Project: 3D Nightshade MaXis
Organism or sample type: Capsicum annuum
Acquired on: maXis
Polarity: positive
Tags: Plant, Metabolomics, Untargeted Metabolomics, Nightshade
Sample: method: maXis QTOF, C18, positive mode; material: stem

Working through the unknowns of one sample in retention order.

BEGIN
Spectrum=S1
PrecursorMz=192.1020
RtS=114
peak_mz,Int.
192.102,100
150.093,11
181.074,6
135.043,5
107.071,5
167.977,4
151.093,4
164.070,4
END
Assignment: Assigned ions: 164.070 C9H10NO2+, 135.043 C8H7O2+. The ion is C11H14NO2+.

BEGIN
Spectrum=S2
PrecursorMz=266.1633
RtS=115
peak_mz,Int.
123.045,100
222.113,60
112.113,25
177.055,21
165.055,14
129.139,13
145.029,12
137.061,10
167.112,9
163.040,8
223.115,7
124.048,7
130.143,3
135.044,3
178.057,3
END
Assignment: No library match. No confident formula. Low-mass fragments fit 129.139 C7H17N2+, 112.113 C7H14N+.

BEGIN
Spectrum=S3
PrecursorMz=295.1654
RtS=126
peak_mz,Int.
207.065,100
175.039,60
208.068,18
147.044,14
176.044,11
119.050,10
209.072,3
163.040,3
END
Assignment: Peaks explained: 207.065 C11H11O4+, 147.044 C9H7O2+. Likely Sinapoylputrescine, COc1cc(C=CC(=O)NCCCCN)cc(OC)c1O (C15H22N2O4, [M+H]+). (p = 0.77).
Possible structures for C15H22N2O4 [M+H]+ (probability): Sinapoylputrescine, COc1cc(C=CC(=O)NCCCCN)cc(OC)c1O (77%) | none of these (23%)

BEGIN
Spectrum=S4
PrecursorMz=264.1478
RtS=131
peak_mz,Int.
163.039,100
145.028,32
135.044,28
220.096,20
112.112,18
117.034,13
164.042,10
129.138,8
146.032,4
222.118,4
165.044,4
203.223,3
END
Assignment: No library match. No confident formula. Low-mass fragments fit 129.138 C7H17N2+, 112.112 C7H14N+.

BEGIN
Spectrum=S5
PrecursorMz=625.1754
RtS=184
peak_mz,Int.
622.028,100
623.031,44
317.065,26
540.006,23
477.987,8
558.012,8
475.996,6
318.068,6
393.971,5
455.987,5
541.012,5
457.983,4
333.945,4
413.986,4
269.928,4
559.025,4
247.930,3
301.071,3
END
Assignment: The ion is C28H33O16+. Much of the strong signal is not assigned to this ion.

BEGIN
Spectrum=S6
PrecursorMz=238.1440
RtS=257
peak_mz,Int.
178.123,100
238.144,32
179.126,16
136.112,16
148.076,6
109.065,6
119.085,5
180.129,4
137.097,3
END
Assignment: C13H20NO3+; most likely C13H19NO3 as [M+H]+. No structure assigned. (p = 0.85)

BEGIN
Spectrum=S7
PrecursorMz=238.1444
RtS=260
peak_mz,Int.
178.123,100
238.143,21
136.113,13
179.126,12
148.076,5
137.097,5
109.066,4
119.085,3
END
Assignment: Main product ions: 178.123 C11H16NO+, 148.076 C9H10NO+, 137.097 C9H13O+, 136.113 C9H14N+, 109.066 C7H9O+. C13H20NO3+; most likely C13H19NO3 as [M+H]+. No structure assigned. (p = 0.86)

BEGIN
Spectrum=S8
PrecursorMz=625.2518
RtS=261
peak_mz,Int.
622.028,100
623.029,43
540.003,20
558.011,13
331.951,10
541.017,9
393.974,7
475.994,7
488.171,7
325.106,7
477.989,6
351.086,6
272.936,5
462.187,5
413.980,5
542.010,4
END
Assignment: Fragments: 488.171 C28H26NO7+, 351.086 C20H15O6+, 325.106 C19H17O5+. Best ion formula, uncertain: C36H37N2O8+. Much of the strong signal is not assigned to this ion.

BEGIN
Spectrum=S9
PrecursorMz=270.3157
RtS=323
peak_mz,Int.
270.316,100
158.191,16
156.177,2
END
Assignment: Tentatively Dimethyldioctylammonium, CCCCCCCC[N+](C)(C)CCCCCCCC (C18H40N, [M]+). Likely class: Organonitrogen compounds. (p = 0.61).
Possible structures for C18H40N [M]+ (probability): Dimethyldioctylammonium, CCCCCCCC[N+](C)(C)CCCCCCCC (61%) | none of these (39%)

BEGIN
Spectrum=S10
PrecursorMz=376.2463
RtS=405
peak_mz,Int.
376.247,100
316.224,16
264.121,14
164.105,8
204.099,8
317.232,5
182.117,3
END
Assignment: C20H35NNaO4+; most likely C20H35NO4 as [M+Na]+. No structure assigned. (p = 0.72)

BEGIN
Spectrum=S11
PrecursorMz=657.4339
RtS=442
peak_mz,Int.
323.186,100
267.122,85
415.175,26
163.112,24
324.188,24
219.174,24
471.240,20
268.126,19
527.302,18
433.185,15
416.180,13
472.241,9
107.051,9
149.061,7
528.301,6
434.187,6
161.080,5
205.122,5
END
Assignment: Peaks explained: 415.175 C23H27O7+, 323.186 C18H27O5+, 267.122 C14H19O5+, 163.112 C11H15O+. Tentatively CC(C)(C)c1cc(CCC(=O)OCC(CO)(CO)COC(=O)CCc2cc(C(C)(C)C)c(O)c(C(C)(C)C)c2)cc(C(C)(C)C)c1O (C39H60O8, [M+H]+). Likely class: Benzene and substituted derivatives. (p = 0.65).
Possible structures for C39H60O8 [M+H]+ (probability): CC(C)(C)c1cc(CCC(=O)OCC(CO)(CO)COC(=O)CCc2cc(C(C)(C)C)c(O)c(C(C)(C)C)c2)cc(C(C)(C)C)c1O (65%) | CC(C)(C)c1cc(CCC(=O)OCC(C)(COC(=O)CCc2cc(C(C)(C)C)c(O)c(C(C)(C)C)c2)C(O)O)cc(C(C)(C)C)c1O (7%) | none of these (28%)

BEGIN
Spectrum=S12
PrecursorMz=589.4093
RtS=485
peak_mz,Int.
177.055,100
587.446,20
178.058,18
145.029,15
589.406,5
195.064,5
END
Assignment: Best ion formula, uncertain: C35H57O7+. A better scan would help confirm this. (p = 0.79).
Possible structures for C35H56O7 [M+H]+ (probability): COc1cc(C=CC(=O)OCC2COC(=O)CCCCCCCCCCCCCCCCCCCCCO2)ccc1O (29%) | none of these (71%)

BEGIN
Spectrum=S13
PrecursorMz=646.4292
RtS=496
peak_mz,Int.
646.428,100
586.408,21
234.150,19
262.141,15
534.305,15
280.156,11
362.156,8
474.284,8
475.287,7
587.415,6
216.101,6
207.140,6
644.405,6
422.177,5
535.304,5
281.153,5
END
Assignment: C35H61NNaO8+; most likely C35H61NO8 as [M+Na]+. No structure assigned. A better scan would help confirm this. (p = 0.70)

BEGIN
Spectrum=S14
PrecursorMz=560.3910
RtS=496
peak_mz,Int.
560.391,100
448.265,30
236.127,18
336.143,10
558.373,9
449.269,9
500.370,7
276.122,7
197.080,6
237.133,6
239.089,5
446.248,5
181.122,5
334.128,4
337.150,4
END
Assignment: The ion is C31H55NNaO6+. Likely class: Fatty Acyls. A better scan would help confirm this. (p = 0.92)

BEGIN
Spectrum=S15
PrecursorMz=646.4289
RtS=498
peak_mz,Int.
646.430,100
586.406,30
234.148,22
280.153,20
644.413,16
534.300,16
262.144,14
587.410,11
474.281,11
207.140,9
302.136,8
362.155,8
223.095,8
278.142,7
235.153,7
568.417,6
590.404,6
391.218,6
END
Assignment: C35H61NNaO8+; most likely C35H61NO8 as [M+Na]+. No structure assigned. A better scan would help confirm this. (p = 0.72)

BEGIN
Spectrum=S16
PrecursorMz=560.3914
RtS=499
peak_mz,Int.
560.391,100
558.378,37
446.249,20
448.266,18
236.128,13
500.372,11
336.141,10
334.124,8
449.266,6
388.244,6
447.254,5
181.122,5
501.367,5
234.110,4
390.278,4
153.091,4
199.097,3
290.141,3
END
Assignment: C31H55NNaO6+; most likely C31H55NO6 as [M+Na]+. No structure assigned. A better scan would help confirm this. (p = 0.72)

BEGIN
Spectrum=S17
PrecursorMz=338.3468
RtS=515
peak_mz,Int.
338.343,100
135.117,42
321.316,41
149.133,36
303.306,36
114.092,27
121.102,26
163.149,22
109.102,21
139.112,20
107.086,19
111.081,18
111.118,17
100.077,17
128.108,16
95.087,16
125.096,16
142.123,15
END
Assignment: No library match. No confident formula. Low-mass fragments fit 135.117 C10H15+, 121.102 C9H13+, 114.092 C6H12NO+, 109.102 C8H13+, 107.086 C8H11+.

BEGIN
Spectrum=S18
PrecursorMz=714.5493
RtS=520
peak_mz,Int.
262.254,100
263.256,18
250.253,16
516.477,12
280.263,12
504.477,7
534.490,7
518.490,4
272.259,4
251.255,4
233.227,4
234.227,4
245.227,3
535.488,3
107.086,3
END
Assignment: Assigned ions: 534.490 C34H64NO3+, 516.477 C34H62NO2+, 504.477 C33H62NO2+, 280.263 C18H34NO+, 262.254 C18H32N+, 250.253 C17H32N+. Tentatively the lipid HexCer 34:2;O3 (C40H75NO9, [M+H]+). (p = 0.53)

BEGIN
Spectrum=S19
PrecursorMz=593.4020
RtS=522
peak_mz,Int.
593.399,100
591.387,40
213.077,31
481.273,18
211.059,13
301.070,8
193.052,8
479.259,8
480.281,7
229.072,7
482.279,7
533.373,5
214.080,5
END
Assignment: C32H58NaO8+; most likely C32H58O8 as [M+Na]+. No structure assigned.

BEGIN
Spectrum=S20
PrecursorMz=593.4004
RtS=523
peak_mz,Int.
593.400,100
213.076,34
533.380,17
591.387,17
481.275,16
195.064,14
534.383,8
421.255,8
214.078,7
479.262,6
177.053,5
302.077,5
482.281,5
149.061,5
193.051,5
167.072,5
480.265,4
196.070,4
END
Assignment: Tentatively tris(2-ethylhexyl) 2-acetyloxypropane-1,2,3-tricarboxylate, CCCCC(CC)COC(=O)CC(CC(=O)OCC(CC)CCCC)(OC(C)=O)C(=O)OCC(CC)CCCC (C32H58O8, [M+Na]+). Likely class: Carboxylic acids and derivatives. (p = 0.57).
Possible structures for C32H58O8 [M+Na]+ (probability): tris(2-ethylhexyl) 2-acetyloxypropane-1,2,3-tricarboxylate, CCCCC(CC)COC(=O)CC(CC(=O)OCC(CC)CCCC)(OC(C)=O)C(=O)OCC(CC)CCCC (57%) | CC(=O)OC(CC(=O)OCCCCCC(C)C)(CC(=O)OCCCCCC(C)C)C(=O)OCCCCCC(C)C (6%) | none of these (37%)

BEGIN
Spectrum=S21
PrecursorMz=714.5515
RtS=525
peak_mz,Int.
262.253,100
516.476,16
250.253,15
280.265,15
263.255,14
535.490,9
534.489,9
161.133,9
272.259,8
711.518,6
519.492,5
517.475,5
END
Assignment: Tentatively the lipid HexCer 34:2;O3 (C40H75NO9, [M+H]+). (p = 0.52)

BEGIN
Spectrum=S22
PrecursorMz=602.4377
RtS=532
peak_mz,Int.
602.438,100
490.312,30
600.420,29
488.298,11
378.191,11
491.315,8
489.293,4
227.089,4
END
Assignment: Best ion formula, uncertain: C34H61NNaO6+. A better scan would help confirm this. (p = 0.81)

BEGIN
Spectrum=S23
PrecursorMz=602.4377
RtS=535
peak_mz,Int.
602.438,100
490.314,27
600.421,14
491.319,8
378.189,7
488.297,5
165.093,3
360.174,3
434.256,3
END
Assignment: Best ion formula, uncertain: C34H61NNaO6+. A better scan would help confirm this. (p = 0.81)

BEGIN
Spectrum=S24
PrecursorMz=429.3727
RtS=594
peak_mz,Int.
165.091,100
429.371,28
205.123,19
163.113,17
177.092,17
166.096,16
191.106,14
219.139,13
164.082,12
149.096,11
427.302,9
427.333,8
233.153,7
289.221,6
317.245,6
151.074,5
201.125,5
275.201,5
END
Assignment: C29H49O2+; most likely C29H48O2 as [M+H]+. No structure assigned. Likely class: Prenol lipids. (p = 0.71).
Possible structures for C29H48O2 [M+H]+ (probability): C=C(C)CCCC(C)CCCC(C)CCCC1(C)CCc2c(C)c(O)c(C)c(C)c2O1 (30%) | C=C(C)C(CCC(C)CCCC(C)C)CCC1(C)CCc2c(C)c(O)c(C)c(C)c2O1 (3%) | none of these (67%)
